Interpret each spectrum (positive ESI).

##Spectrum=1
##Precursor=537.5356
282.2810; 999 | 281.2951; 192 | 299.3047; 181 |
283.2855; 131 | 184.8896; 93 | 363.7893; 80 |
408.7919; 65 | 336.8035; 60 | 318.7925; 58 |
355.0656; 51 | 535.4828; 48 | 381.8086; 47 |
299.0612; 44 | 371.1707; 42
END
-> Composition C34H69N2O2+; not identified further. It comes off at 9.6 min.

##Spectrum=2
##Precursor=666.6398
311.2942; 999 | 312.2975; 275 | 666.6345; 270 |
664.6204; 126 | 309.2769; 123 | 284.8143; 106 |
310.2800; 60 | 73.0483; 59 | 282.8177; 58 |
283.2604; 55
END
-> Candidate ion formulas, none certain: C42H84NO4+, score 0.25. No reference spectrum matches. It comes off at 9.9 min.

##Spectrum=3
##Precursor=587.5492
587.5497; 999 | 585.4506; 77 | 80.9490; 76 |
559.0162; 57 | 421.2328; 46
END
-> Likely inorganic or metal-containing ion. A better scan would help confirm this. Confidence 0.78. It comes off at 11.1 min.

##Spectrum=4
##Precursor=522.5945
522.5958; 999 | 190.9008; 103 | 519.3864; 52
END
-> Likely inorganic or metal-containing ion. A better scan would help confirm this. Confidence 0.78. It comes off at 10.0 min.

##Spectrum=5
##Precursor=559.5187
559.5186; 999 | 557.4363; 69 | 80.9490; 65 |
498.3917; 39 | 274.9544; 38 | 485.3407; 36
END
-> Likely inorganic or metal-containing ion. A better scan would help confirm this. Confidence 0.77. It comes off at 11.4 min.

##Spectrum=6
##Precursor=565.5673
310.3113; 999 C20H40NO+ | 282.2798; 976 C18H36NO+ | 299.3060; 230 C18H39N2O+ |
311.3148; 228 | 327.3369; 209 C20H43N2O+ | 283.2834; 205 |
309.3269; 183 C20H41N2+ | 281.2955; 177 C18H37N2+ | 565.5653; 71 precursor |
328.3414; 46 | 300.3090; 46 | 312.3170; 24 |
284.2868; 18
END
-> Likely N-[2-(hexadecanoylamino)ethyl]octadecanamide, CCCCCCCCCCCCCCCCCC(=O)NCCNC(=O)CCCCCCCCCCCCCCC or a close isomer (C36H72N2O2, [M+H]+). Class: Fatty Acyls. Confidence 0.73. It comes off at 10.1 min.
Chance of each structure for C36H72N2O2 [M+H]+: N-[2-(hexadecanoylamino)ethyl]octadecanamide, CCCCCCCCCCCCCCCCCC(=O)NCCNC(=O)CCCCCCCCCCCCCCC 0.73 | other 0.27

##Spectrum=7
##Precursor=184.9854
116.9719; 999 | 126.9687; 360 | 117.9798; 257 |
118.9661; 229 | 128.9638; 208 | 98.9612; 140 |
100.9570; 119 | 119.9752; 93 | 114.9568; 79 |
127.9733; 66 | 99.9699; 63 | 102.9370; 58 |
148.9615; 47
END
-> Likely inorganic or metal-containing ion. Confidence 0.80. It comes off at 11.1 min.

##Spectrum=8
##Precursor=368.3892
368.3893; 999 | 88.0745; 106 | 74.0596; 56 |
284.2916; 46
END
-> Likely formula C24H49NO ([M+H]+, ion C24H50NO+). It comes off at 10.5 min.

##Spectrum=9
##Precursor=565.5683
310.3105; 999 C20H40NO+ | 282.2796; 933 C18H36NO+ | 299.3065; 351 C18H39N2O+ |
283.2837; 295 | 311.3163; 188 | 327.3359; 186 |
328.3395; 139 | 309.3284; 139 C20H41N2+ | 281.2952; 137 C18H37N2+ |
565.5681; 120 precursor | 563.3800; 82 | 300.3049; 63 |
562.3936; 42 | 80.9471; 40 | 312.3189; 37
END
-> Likely N-[2-(hexadecanoylamino)ethyl]octadecanamide, CCCCCCCCCCCCCCCCCC(=O)NCCNC(=O)CCCCCCCCCCCCCCC or a close isomer (C36H72N2O2, [M+H]+). Class: Fatty Acyls. Confidence 0.73. It comes off at 10.7 min.
Chance of each structure for C36H72N2O2 [M+H]+: N-[2-(hexadecanoylamino)ethyl]octadecanamide, CCCCCCCCCCCCCCCCCC(=O)NCCNC(=O)CCCCCCCCCCCCCCC 0.73 | other 0.27

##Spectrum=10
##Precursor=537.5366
282.2802; 999 C18H36NO+ | 299.3059; 307 C18H39N2O+ | 363.7881; 223 |
318.7907; 185 | 283.2813; 180 | 381.7981; 161 |
336.7994; 158 | 408.7875; 147 | 281.2967; 139 C18H37N2+ |
453.7856; 116 | 426.8001; 106 | 300.3103; 89 |
289.7882; 83 | 280.8669; 59 | 489.8024; 56 |
284.2912; 55 | 409.7877; 45 | 471.7964; 44 |
415.8052; 43 | 299.0667; 42 | 365.1713; 42 |
308.8060; 41
END
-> [M+H]+ of C34H68N2O2; a weak lead is N-[2-(hexadecanoylamino)ethyl]hexadecanamide, CCCCCCCCCCCCCCCC(=O)NCCNC(=O)CCCCCCCCCCCCCCC or something close to it. Class: Fatty Acyls. Confidence 0.64. It comes off at 10.6 min.
Chance of each structure for C34H68N2O2 [M+H]+: N-[2-(hexadecanoylamino)ethyl]hexadecanamide, CCCCCCCCCCCCCCCC(=O)NCCNC(=O)CCCCCCCCCCCCCCC 0.64 | other 0.36

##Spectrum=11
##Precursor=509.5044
282.2792; 999 C18H36NO+ | 254.2482; 872 C16H32NO+ | 255.2526; 208 |
283.2832; 202 | 271.2752; 158 C16H35N2O+ | 281.2949; 139 C18H37N2+ |
299.3062; 132 C18H39N2O+ | 226.2167; 130 C14H28NO+ | 310.3093; 129 |
253.2631; 118 C16H33N2+ | 509.5078; 44 precursor | 300.3107; 43 |
243.2450; 40 | 507.3284; 34 | 272.2779; 30 |
309.3236; 29 | 327.3373; 29 | 408.7886; 29 |
284.2859; 19 | 227.2227; 18 | 256.2599; 18 |
318.7912; 17
END
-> [M+H]+ of C32H64N2O2; a weak lead is N-[2-(tetradecanoylamino)ethyl]hexadecanamide, CCCCCCCCCCCCCCCC(=O)NCCNC(=O)CCCCCCCCCCCCC or something close to it. Class: Fatty Acyls. Confidence 0.50. It comes off at 10.7 min.
Chance of each structure for C32H64N2O2 [M+H]+: N-[2-(tetradecanoylamino)ethyl]hexadecanamide, CCCCCCCCCCCCCCCC(=O)NCCNC(=O)CCCCCCCCCCCCC 0.50 | other 0.50

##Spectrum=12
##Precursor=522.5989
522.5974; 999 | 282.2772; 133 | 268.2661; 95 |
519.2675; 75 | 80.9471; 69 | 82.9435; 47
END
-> Tentative composition C36H76N+. It comes off at 11.1 min.

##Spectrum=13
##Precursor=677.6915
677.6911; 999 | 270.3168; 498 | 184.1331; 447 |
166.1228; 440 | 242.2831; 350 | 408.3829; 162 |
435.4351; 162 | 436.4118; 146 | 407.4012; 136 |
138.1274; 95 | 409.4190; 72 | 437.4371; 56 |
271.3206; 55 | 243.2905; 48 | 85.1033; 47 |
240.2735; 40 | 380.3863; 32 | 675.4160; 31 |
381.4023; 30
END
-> Candidate ion formulas, none certain: C44H89N2O2+, score 0.55. The first would be C44H88N2O2 as [M+H]+. If C44H89N2O2+: main product ions: 437.4371 C29H57O2+, 408.3829 C26H50NO2+, 407.4012 C26H51N2O+, 270.3168 C18H40N+, 184.1331 C10H18NO2+, 166.1228 C10H16NO+, 138.1274 C9H16N+. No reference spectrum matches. It comes off at 10.7 min.

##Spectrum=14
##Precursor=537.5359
282.2805; 999 C18H36NO+ | 299.3052; 206 C18H39N2O+ | 336.8004; 135 |
283.2833; 127 | 408.7888; 107 | 363.7892; 107 |
318.7931; 93 | 281.2955; 85 C18H37N2+ | 453.7824; 76 |
300.3085; 72 | 80.9469; 62 | 285.0088; 48 |
319.7942; 47 | 284.2879; 45 | 371.1609; 40 |
355.0695; 40 | 73.0478; 39 | 471.7882; 38 |
381.8030; 36 | 309.1048; 35 | 354.8051; 34 |
379.7910; 34
END
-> [M+H]+ of C34H68N2O2; a weak lead is N-[2-(hexadecanoylamino)ethyl]hexadecanamide, CCCCCCCCCCCCCCCC(=O)NCCNC(=O)CCCCCCCCCCCCCCC or something close to it. Class: Fatty Acyls. Confidence 0.63. It comes off at 10.1 min.
Chance of each structure for C34H68N2O2 [M+H]+: N-[2-(hexadecanoylamino)ethyl]hexadecanamide, CCCCCCCCCCCCCCCC(=O)NCCNC(=O)CCCCCCCCCCCCCCC 0.63 | other 0.37

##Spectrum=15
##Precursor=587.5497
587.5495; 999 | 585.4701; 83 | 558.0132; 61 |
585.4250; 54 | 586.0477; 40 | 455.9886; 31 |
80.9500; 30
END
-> Composition C36H72N2NaO2+; not identified further. This ion alone may not settle the call. It comes off at 10.0 min.

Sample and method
Species: Acinonyx jubatus
Instrument: maXis
Sample: method: C18 UHPLC, maXis Q-TOF, positive mode; extract: 50% methanol; material: feces; treatment: beef-only diet
Project: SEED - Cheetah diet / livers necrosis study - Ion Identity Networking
